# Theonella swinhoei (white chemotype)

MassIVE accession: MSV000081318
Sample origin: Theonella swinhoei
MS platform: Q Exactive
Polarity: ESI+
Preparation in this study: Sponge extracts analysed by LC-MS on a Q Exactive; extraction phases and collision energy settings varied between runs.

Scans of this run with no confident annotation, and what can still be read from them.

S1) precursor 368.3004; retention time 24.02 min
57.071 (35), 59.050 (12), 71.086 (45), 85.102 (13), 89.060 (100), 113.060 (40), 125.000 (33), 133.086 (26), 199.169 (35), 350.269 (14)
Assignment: By mass alone: 113.060 C6H9O2+, 89.060 C4H9O2+, 85.102 C6H13+, 71.086 C5H11+, 59.050 C3H7O+, 57.071 C4H9+. Commonly read as 89.060 (polyethylene glycol unit), though other structures fit.

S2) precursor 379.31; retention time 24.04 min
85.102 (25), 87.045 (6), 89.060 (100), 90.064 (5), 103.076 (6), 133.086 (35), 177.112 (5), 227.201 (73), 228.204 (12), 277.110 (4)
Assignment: By mass alone: 103.076 C5H11O2+, 89.060 C4H9O2+, 87.045 C4H7O2+, 85.102 C6H13+. Commonly read as 89.060 (polyethylene glycol unit), though other structures fit.

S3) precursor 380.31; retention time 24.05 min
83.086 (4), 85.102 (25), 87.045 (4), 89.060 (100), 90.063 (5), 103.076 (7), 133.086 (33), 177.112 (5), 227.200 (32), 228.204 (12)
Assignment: By mass alone: 103.076 C5H11O2+, 89.060 C4H9O2+, 85.102 C6H13+. Commonly read as 89.060 (polyethylene glycol unit), though other structures fit.

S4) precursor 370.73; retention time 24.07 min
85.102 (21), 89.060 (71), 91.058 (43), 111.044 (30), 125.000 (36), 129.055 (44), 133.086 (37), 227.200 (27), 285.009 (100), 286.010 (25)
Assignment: By mass alone: 111.044 C6H7O2+, 89.060 C4H9O2+, 85.102 C6H13+. Commonly read as 89.060 (polyethylene glycol unit), though other structures fit.

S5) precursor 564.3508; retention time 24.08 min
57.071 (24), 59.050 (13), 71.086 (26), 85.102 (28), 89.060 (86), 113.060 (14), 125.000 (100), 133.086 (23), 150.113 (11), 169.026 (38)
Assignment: By mass alone: 113.060 C6H9O2+, 89.060 C4H9O2+, 85.102 C6H13+, 71.086 C5H11+, 59.050 C3H7O+, 57.071 C4H9+. Commonly read as 89.060 (polyethylene glycol unit), though other structures fit.

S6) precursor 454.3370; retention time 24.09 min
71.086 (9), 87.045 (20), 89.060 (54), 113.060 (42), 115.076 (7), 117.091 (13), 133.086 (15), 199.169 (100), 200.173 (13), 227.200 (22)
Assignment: By mass alone: 117.091 C6H13O2+, 115.076 C6H11O2+, 113.060 C6H9O2+, 89.060 C4H9O2+, 87.045 C4H7O2+, 71.086 C5H11+. Commonly read as 89.060 (polyethylene glycol unit), though other structures fit.

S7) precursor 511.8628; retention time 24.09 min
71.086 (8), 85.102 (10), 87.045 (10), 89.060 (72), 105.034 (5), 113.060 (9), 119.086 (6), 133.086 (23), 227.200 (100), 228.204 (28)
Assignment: By mass alone: 119.086 C9H11+, 113.060 C6H9O2+, 89.060 C4H9O2+, 87.045 C4H7O2+, 85.102 C6H13+, 71.086 C5H11+. Commonly read as 89.060 (polyethylene glycol unit), though other structures fit.

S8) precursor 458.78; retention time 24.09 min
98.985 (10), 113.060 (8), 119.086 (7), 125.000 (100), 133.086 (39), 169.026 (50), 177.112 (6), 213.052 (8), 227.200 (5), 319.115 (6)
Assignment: By mass alone: 119.086 C9H11+, 113.060 C6H9O2+.
